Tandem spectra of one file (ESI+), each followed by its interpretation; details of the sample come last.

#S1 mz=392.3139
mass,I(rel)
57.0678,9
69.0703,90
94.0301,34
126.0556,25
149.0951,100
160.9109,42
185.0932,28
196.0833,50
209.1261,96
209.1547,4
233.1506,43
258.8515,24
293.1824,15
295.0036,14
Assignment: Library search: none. No formula scored well. Small ions: 126.0556 C6H8NO2+, 69.0703 C5H9+. Retention time: 5.7 min.

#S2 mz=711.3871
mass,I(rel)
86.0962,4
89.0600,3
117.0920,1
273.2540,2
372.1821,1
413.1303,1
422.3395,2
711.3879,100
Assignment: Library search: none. No formula scored well. Small ions: 117.0920 C6H13O2+, 89.0600 C4H9O2+, 86.0962 C5H12N+. Commonly read as 89.0600 (polyethylene glycol unit), 86.0962 (leucine or isoleucine immonium), though other structures fit. Retention time: 5.8 min.

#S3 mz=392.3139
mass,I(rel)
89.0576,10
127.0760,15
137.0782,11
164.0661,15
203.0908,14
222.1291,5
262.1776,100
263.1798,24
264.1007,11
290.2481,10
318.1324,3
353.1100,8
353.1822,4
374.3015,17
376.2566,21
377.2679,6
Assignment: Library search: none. Candidate ion formulas, none certain: C19H42N3O5+ (46% of fragment height). Small ions: 127.0760 C7H11O2+. Retention time: 5.7 min.

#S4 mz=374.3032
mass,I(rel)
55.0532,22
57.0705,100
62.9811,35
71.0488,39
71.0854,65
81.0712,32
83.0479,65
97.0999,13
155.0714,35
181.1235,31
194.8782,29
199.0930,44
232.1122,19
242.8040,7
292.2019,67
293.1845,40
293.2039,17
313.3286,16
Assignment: Ion formula C22H41NNaO2+; adduct and structure open. Another ion of the same compound would help confirm this. Retention time: 5.7 min.

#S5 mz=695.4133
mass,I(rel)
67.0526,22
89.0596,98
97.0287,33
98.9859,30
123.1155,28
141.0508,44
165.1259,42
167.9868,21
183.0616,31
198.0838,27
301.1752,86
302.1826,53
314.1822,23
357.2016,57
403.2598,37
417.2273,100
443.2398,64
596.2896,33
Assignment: Ion formula C39H60NaO9+; adduct and structure open. This scan alone may not settle the call. Retention time: 5.7 min.

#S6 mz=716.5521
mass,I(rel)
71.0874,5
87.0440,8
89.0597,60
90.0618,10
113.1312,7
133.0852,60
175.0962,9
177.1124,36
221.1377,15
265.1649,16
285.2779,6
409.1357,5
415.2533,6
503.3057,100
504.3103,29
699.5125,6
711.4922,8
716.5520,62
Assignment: Fragment formulas: 503.3057 C22H47O12+, 89.0597 C4H9O2+. C36H78NO12+; most likely C36H74O12 as [M+NH4]+. No structure assigned. (p = 0.71). Retention time: 5.8 min.
Candidates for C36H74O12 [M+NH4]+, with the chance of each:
  CCCCCCCCCCCCCCOCCOCCOCCOCCOCCOCCOCCOCCOCCOCCOCCO 0.46
  not listed 0.54

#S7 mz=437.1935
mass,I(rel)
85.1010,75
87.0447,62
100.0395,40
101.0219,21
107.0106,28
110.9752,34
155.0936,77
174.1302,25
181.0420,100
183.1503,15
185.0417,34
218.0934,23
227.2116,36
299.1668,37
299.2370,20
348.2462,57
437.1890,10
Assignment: Ion formula probably C24H30NaO6+. This scan alone may not settle the call. Some main peaks are unassigned, so the spectrum may be mixed. Retention time: 5.7 min.

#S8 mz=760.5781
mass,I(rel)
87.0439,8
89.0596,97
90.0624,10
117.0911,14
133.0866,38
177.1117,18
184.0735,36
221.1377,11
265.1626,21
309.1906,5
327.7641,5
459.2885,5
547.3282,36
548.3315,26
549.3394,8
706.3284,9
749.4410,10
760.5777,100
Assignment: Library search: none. No formula scored well. Small ions: 133.0866 C6H13O3+, 89.0596 C4H9O2+, 87.0439 C4H7O2+. Commonly read as 133.0866 (polyethylene glycol unit), 89.0596 (polyethylene glycol unit), though other structures fit. Retention time: 5.8 min.

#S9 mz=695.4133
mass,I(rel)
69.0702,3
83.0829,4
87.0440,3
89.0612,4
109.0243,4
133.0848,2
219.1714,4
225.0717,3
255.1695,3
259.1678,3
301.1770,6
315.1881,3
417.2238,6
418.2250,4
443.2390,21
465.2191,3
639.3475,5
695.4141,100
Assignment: C39H60NaO9+; most likely C39H60O9 as [M+Na]+. No structure assigned. Likely class: Benzene and substituted derivatives. This scan alone may not settle the call. (p = 0.87). Retention time: 5.7 min.

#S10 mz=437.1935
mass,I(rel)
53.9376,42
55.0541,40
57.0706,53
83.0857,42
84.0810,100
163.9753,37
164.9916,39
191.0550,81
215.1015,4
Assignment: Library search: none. No formula scored well. Small ions: 84.0810 C5H10N+, 83.0857 C6H11+, 57.0706 C4H9+. Commonly read as 84.0810 (lysine or pipecolate immonium), though other structures fit. Retention time: 5.9 min.

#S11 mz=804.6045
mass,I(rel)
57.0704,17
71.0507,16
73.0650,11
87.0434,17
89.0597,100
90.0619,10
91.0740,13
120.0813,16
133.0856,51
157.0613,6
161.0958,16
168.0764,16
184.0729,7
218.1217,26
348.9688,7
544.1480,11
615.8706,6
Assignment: Ion formula probably C40H86NO14+. This scan alone may not settle the call. (p = 0.65). Retention time: 5.7 min.
Candidates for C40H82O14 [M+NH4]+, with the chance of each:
  CCCCCCCCCCCCCCOCCOCCOCCOCCOCCOCCOCCOCCOCCOCCOCCOCCOCCO 0.35
  not listed 0.65

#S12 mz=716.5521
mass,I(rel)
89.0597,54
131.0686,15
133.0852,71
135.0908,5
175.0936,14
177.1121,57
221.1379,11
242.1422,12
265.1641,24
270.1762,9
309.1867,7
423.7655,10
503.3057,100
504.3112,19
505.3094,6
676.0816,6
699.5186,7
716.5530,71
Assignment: Ion formula probably C36H78NO12+. (p = 0.55). Retention time: 5.9 min.
Candidates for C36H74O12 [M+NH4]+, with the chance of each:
  CCCCCCCCCCCCCCOCCOCCOCCOCCOCCOCCOCCOCCOCCOCCOCCO 0.23
  not listed 0.77

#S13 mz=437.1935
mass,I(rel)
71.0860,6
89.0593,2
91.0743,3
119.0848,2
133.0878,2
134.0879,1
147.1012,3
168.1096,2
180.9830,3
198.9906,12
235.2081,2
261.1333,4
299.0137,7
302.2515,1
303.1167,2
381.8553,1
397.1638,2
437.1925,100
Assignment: Ion formula probably C24H30NaO6+. This scan alone may not settle the call. Retention time: 5.7 min.

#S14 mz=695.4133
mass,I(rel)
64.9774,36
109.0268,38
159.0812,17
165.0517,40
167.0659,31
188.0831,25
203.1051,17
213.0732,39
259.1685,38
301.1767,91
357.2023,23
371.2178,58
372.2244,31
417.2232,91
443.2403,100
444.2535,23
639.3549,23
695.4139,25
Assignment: Peaks explained: 443.2403 C24H36NaO6+, 417.2232 C22H34NaO6+, 371.2178 C21H32NaO4+, 301.1767 C17H26NaO3+. Ion formula probably C39H60NaO9+. (p = 0.64). Retention time: 5.8 min.
Candidates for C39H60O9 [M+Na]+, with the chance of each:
  CC(C)=CC(O)C1CCC(CC2CC(C)=CC3(CC(O)C4OC(CC(C)C5OC5CCC=CC(C)=CC=CCCO)C(O)CC4O3)O2)O1 0.20
  CC(C)=CC(O)C1CCC(CC2CC(C)=CC3(CC(O)C4OC(CC(C)C5OC5CCC=CC(C)=CC=CCCO)CC(O)C4O3)O2)O1 0.04
  not listed 0.76

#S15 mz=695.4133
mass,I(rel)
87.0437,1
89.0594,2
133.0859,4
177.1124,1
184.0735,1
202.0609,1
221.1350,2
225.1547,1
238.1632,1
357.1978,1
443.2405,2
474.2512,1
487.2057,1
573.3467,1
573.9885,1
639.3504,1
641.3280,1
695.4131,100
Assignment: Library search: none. No formula scored well. Precursor loses C4H8 to 639.3504. Small ions: 89.0594 C4H9O2+, 87.0437 C4H7O2+. Commonly read as 89.0594 (polyethylene glycol unit), though other structures fit. Retention time: 5.8 min.

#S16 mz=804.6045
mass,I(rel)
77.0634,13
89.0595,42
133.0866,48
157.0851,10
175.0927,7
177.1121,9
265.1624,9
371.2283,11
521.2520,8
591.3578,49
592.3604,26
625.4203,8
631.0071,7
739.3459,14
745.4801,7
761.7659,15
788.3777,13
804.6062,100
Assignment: Ion formula probably C40H86NO14+. This scan alone may not settle the call. (p = 0.67). Retention time: 5.7 min.
Candidates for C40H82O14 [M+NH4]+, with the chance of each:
  CCCCCCCCCCCCCCOCCOCCOCCOCCOCCOCCOCCOCCOCCOCCOCCOCCOCCO 0.35
  not listed 0.65

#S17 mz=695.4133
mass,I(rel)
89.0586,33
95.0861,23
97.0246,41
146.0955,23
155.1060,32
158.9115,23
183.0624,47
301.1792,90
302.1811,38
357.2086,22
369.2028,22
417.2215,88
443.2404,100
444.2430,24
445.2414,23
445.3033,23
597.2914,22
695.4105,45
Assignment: C39H60NaO9+; most likely C39H60O9 as [M+Na]+. No structure assigned. This scan alone may not settle the call. (p = 0.87). Retention time: 5.8 min.

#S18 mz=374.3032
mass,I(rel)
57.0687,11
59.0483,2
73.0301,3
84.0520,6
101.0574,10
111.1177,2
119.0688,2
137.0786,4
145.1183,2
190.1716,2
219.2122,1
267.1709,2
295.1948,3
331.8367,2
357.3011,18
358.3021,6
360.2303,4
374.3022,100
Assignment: Ion formula C22H41NNaO2+; adduct and structure open. Another ion of the same compound would help confirm this. Retention time: 5.7 min.

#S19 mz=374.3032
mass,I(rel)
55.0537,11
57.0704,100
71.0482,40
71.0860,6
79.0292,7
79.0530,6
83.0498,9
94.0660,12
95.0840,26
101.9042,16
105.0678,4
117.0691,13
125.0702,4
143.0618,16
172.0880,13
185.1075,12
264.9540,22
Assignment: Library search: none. No formula scored well. Small ions: 117.0691 C9H9+, 94.0660 C6H8N+, 57.0704 C4H9+. Retention time: 5.7 min.

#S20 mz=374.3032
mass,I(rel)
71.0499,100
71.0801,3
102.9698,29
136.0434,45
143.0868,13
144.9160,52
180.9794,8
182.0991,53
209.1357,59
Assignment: Ion formula probably C22H41NNaO2+. Another ion of the same compound would help confirm this. Some main peaks are unassigned, so the spectrum may be mixed. Retention time: 5.7 min.

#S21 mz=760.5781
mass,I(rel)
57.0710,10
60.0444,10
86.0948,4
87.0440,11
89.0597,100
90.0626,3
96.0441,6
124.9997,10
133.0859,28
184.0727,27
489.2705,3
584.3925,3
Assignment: Peaks explained: 133.0859 C6H13O3+, 89.0597 C4H9O2+, 87.0440 C4H7O2+. [M+NH4]+ of C38H78O13; a weak lead is CCCCCCCCCCCCCCOCCOCCOCCOCCOCCOCCOCCOCCOCCOCCOCCOCCO or something close to it. Likely class: Organooxygen compounds. (p = 0.62). Retention time: 5.8 min.
Candidates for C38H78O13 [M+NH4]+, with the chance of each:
  CCCCCCCCCCCCCCOCCOCCOCCOCCOCCOCCOCCOCCOCCOCCOCCOCCO 0.62
  not listed 0.38

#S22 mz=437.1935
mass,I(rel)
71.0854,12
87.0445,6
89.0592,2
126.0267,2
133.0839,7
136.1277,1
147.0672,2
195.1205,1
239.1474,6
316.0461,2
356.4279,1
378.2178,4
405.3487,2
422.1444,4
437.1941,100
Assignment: Ion formula probably C24H30NaO6+. This scan alone may not settle the call. Retention time: 5.7 min.

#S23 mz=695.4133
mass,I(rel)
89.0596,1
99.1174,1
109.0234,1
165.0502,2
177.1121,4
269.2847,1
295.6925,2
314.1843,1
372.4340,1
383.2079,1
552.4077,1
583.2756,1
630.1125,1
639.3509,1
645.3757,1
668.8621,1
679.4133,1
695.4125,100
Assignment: C39H60NaO9+; most likely C39H60O9 as [M+Na]+. No structure assigned. Likely class: Benzene and substituted derivatives. This scan alone may not settle the call. (p = 0.88). Retention time: 5.8 min.

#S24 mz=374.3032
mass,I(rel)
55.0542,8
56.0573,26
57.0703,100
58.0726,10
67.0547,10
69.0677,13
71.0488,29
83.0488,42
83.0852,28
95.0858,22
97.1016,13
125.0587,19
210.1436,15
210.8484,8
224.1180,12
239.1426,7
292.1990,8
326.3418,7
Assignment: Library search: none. No formula scored well. Small ions: 95.0858 C7H11+, 83.0852 C6H11+, 57.0703 C4H9+. Retention time: 5.7 min.

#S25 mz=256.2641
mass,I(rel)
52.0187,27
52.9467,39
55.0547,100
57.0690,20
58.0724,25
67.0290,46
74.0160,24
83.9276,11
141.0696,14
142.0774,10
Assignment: Ion formula C16H34NO+; adduct and structure open. This scan alone may not settle the call. Retention time: 5.9 min.

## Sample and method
Source: Tunicata
MS platform: 6545 Q-TOF LC/MS
Preparation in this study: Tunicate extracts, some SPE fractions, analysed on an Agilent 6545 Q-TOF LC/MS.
Material: tunicate
Method: Agilent 6545 Q-TOF LC/MS
Project: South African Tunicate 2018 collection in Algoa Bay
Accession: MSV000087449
